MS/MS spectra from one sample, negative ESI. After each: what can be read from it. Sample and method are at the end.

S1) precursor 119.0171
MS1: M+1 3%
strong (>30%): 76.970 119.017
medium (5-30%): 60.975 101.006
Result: Ion formula probably C4H7O2S-. Likely class: Sulfonyls. Estimated probability 0.51. Retention 10.5 min. Energy setting: 77.
Annotated peaks: 60.975 = CHOS- (loss of C3H6O) | 76.970 = CHO2S- (loss of C3H6) | 101.006 = C4H5OS- (loss of H2O) | 119.017 = C4H7O2S- precursor

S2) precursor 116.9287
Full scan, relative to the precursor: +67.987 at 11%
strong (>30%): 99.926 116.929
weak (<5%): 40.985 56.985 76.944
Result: Likely inorganic or metal-containing ion. Estimated probability 0.65. Retention 10.4 min. Energy setting: 77.

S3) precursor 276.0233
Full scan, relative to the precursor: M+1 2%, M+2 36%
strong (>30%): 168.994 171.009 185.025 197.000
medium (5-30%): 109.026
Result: Candidate ion formulas, none certain: C14H8ClFNO2- 0.37. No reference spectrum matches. Retention 10.5 min. Energy setting: 77.

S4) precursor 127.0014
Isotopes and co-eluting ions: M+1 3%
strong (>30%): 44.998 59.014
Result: Likely salt cluster ion: C3H4O4Na-. This scan alone may not settle the call. Estimated probability 0.95. Retention 10.3 min. Energy setting: 77.

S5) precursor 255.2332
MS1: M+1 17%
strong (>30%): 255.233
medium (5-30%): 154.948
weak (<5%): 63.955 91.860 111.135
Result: Ion formula C16H31O2-; adduct and structure open. Retention 10.5 min. Energy setting: 77.

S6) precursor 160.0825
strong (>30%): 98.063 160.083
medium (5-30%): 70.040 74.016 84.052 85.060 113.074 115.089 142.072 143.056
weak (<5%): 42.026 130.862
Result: Neutral losses: NH3 to 143.056, H2O to 142.072. No confident formula. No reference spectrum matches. Retention 10.5 min. Energy setting: 77.

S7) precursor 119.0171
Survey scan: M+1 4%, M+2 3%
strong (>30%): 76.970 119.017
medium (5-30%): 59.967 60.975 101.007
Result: Ion formula probably C4H7O2S-. Likely class: Sulfonyls. Estimated probability 0.51. Retention 10.3 min. Energy setting: 77.
Annotated peaks: 60.975 = CHOS- (loss of C3H6O) | 76.970 = CHO2S- (loss of C3H6) | 101.007 = C4H5OS- (loss of H2O) | 119.017 = C4H7O2S- precursor

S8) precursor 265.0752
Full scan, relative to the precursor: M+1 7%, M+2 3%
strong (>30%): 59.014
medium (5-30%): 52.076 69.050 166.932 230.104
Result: Ion formula probably C10H17O6S-. Estimated probability 0.52. Retention 10.4 min. Energy setting: 77.
Annotated peaks: 59.014 = C2H3O2-

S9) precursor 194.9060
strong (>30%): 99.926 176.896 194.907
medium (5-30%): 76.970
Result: Likely inorganic or metal-containing ion. Estimated probability 0.80. Retention 10.4 min. Energy setting: 77.

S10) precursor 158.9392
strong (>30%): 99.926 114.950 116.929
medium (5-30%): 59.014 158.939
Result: Likely inorganic or metal-containing ion. Estimated probability 0.80. Retention 10.5 min. Energy setting: 77.

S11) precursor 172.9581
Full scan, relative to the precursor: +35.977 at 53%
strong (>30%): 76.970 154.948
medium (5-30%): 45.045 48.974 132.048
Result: Ion formula C2H5O5S2-; adduct and structure open. This scan alone may not settle the call. Estimated probability 0.92. Retention 10.4 min. Energy setting: 77.
Annotated peaks: 76.970 = CHO2S- (loss of CH4O3S) | 154.948 = C2H3O4S2- (loss of H2O)

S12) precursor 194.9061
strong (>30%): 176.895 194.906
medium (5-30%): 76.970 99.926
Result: Likely inorganic or metal-containing ion. Estimated probability 0.80. Retention 10.4 min. Energy setting: 77.

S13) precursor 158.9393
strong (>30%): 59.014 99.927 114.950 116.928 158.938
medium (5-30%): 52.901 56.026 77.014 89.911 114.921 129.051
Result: Likely inorganic or metal-containing ion. Estimated probability 0.80. Retention 10.3 min. Energy setting: 77.

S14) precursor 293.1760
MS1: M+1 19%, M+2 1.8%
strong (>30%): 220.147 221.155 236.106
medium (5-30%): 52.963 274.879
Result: Candidate ion formulas, none certain: C17H25O4- 0.85. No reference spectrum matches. Retention 10.4 min. Energy setting: 77.

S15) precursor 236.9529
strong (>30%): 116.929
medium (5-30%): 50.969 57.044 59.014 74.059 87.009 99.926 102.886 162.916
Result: Likely inorganic or metal-containing ion. This scan alone may not settle the call. Estimated probability 0.78. Retention 10.4 min. Energy setting: 77.

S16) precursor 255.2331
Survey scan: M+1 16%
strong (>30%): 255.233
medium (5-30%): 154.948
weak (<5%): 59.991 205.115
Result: Ion formula C16H31O2-; adduct and structure open. Retention 10.4 min. Energy setting: 77.

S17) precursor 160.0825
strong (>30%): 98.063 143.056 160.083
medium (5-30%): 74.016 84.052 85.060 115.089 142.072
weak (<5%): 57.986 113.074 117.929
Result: Neutral losses: NH3 to 143.056, H2O to 142.072. No confident formula. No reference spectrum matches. Retention 10.4 min. Energy setting: 77.

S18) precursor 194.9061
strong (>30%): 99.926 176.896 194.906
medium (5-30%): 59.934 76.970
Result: Likely inorganic or metal-containing ion. Estimated probability 0.80. Retention 10.5 min. Energy setting: 77.

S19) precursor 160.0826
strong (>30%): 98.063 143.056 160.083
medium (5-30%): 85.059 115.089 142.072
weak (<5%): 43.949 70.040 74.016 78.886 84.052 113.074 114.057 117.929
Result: Neutral losses: NH3 to 143.056, H2O to 142.072. No confident formula. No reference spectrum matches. Retention 10.4 min. Energy setting: 77.

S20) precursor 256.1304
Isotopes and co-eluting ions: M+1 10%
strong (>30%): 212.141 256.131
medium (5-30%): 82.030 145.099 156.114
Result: Tentatively PyroGlu-Lys, NCCCCC(NC(=O)C1CCC(=O)N1)C(=O)O or a related isomer (C11H19N3O4, [M-H]-). Likely class: Carboxylic acids and derivatives. Estimated probability 0.70. Retention 10.4 min. Energy setting: 77.
Candidates for C11H19N3O4 [M-H]-, with the chance of each: PyroGlu-Lys, NCCCCC(NC(=O)C1CCC(=O)N1)C(=O)O 70% | something else 30%
Annotated peaks: 82.030 = C4H4NO- | 145.099 = C6H13N2O2- | 156.114 = C7H14N3O- | 212.141 = C10H18N3O2- (loss of CO2) | 256.131 = C11H18N3O4- precursor

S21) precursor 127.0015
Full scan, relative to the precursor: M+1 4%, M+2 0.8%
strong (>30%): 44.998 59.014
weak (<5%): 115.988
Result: Likely salt cluster ion: C3H4O4Na-. This scan alone may not settle the call. Estimated probability 0.95. Retention 10.4 min. Energy setting: 77.

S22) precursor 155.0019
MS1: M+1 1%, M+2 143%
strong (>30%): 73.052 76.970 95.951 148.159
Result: Ion formula probably C3H7O5S-. Retention 10.5 min. Energy setting: 77.

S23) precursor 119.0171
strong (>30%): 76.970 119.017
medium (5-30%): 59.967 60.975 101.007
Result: Ion formula probably C4H7O2S-. Likely class: Sulfonyls. Estimated probability 0.51. Retention 10.4 min. Energy setting: 77.
Annotated peaks: 60.975 = CHOS- (loss of C3H6O) | 76.970 = CHO2S- (loss of C3H6) | 101.007 = C4H5OS- (loss of H2O) | 119.017 = C4H7O2S- precursor

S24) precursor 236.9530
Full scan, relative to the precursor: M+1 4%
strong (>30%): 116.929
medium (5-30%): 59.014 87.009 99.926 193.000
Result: No confident formula. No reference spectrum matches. Retention 10.4 min. Energy setting: 77.

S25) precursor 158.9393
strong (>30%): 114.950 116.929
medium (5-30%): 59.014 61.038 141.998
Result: Likely inorganic or metal-containing ion. This scan alone may not settle the call. Estimated probability 0.78. Retention 10.4 min. Energy setting: 77.

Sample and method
Organism or sample type: Escherichia coli
Instrument: Thermo Orbitrap Exploris 240
Sample: time: 4 h; strain: clinical isolate; material: bacterial cell pellet; treatment: untreated growth control
Title: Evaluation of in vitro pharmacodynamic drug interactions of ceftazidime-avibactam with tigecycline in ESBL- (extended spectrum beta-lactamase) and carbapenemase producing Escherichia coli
